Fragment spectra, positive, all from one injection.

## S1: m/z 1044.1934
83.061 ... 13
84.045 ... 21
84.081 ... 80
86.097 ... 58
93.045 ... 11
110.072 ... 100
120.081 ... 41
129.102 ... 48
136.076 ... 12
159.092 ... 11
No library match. Formula: undetermined. Small ions: 159.092 C10H11N2+, 120.081 C8H10N+, 110.072 C5H8N3+, 93.045 C5H5N2+, 86.097 C5H12N+, 84.081 C5H10N+, 84.045 C4H6NO+, 83.061 C4H7N2+. Often a marker: 120.081 (phenylalanine immonium), 110.072 (histidine immonium), 84.081 (lysine or pipecolate immonium); isomers are possible. Retention 5.8 min.

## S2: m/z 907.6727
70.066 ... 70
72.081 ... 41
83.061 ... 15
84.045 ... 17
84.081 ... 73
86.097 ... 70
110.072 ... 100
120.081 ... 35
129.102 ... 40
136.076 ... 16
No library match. Formula: undetermined. Small ions: 120.081 C8H10N+, 110.072 C5H8N3+, 86.097 C5H12N+, 84.081 C5H10N+, 84.045 C4H6NO+, 83.061 C4H7N2+, 72.081 C4H10N+, 70.066 C4H8N+. Often a marker: 120.081 (phenylalanine immonium), 110.072 (histidine immonium), 86.097 (leucine or isoleucine immonium); isomers are possible. Retention 5.8 min.

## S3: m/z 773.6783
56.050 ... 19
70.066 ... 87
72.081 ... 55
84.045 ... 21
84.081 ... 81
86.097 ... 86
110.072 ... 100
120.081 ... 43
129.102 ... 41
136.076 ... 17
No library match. Formula: undetermined. Small ions: 120.081 C8H10N+, 110.072 C5H8N3+, 86.097 C5H12N+, 84.081 C5H10N+, 84.045 C4H6NO+, 72.081 C4H10N+, 70.066 C4H8N+, 56.050 C3H6N+. Often a marker: 120.081 (phenylalanine immonium), 110.072 (histidine immonium), 84.081 (lysine or pipecolate immonium); isomers are possible. Retention 5.9 min.

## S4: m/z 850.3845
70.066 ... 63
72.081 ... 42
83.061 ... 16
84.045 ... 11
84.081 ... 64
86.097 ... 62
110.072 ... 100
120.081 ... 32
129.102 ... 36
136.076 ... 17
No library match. Formula: undetermined. Small ions: 120.081 C8H10N+, 110.072 C5H8N3+, 86.097 C5H12N+, 84.081 C5H10N+, 84.045 C4H6NO+, 83.061 C4H7N2+, 72.081 C4H10N+, 70.066 C4H8N+. Often a marker: 120.081 (phenylalanine immonium), 110.072 (histidine immonium), 86.097 (leucine or isoleucine immonium); isomers are possible. Retention 5.9 min.

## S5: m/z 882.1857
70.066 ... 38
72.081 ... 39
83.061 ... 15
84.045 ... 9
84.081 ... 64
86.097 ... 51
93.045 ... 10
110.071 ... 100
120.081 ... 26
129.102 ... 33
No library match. Formula: undetermined. Small ions: 120.081 C8H10N+, 110.071 C5H8N3+, 93.045 C5H5N2+, 86.097 C5H12N+, 84.081 C5H10N+, 84.045 C4H6NO+, 83.061 C4H7N2+, 72.081 C4H10N+, 70.066 C4H8N+. Often a marker: 120.081 (phenylalanine immonium), 110.071 (histidine immonium), 86.097 (leucine or isoleucine immonium); isomers are possible. Retention 5.9 min.

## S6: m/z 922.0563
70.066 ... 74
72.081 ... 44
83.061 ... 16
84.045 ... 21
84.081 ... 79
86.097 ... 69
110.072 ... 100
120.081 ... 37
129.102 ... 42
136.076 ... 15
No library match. Formula: undetermined. Small ions: 120.081 C8H10N+, 110.072 C5H8N3+, 86.097 C5H12N+, 84.081 C5H10N+, 84.045 C4H6NO+, 83.061 C4H7N2+, 72.081 C4H10N+, 70.066 C4H8N+. Often a marker: 120.081 (phenylalanine immonium), 110.072 (histidine immonium), 84.081 (lysine or pipecolate immonium); isomers are possible. Retention 5.8 min.

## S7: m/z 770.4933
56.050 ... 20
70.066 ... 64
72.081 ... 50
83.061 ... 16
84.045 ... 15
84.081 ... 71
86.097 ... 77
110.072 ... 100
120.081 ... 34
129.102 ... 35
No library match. Formula: undetermined. Small ions: 120.081 C8H10N+, 110.072 C5H8N3+, 86.097 C5H12N+, 84.081 C5H10N+, 84.045 C4H6NO+, 83.061 C4H7N2+, 72.081 C4H10N+, 70.066 C4H8N+, 56.050 C3H6N+. Often a marker: 120.081 (phenylalanine immonium), 110.072 (histidine immonium), 84.081 (lysine or pipecolate immonium); isomers are possible. Retention 5.8 min.

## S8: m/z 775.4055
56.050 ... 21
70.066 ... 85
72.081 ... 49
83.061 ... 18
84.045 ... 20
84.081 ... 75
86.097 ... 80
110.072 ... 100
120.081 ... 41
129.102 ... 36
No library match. Formula: undetermined. Small ions: 120.081 C8H10N+, 110.072 C5H8N3+, 86.097 C5H12N+, 84.081 C5H10N+, 84.045 C4H6NO+, 83.061 C4H7N2+, 72.081 C4H10N+, 70.066 C4H8N+, 56.050 C3H6N+. Often a marker: 120.081 (phenylalanine immonium), 110.072 (histidine immonium), 84.081 (lysine or pipecolate immonium); isomers are possible. Retention 5.9 min.

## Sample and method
Source: Golden Syrian hamster
Acquired on: Q Exactive Plus
Preparation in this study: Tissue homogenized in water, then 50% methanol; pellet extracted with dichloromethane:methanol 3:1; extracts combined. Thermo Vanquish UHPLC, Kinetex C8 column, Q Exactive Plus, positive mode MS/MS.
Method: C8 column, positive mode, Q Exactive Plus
Health: infected with Leishmania donovani
Material: spleen
Treatment: antibiotics
Title: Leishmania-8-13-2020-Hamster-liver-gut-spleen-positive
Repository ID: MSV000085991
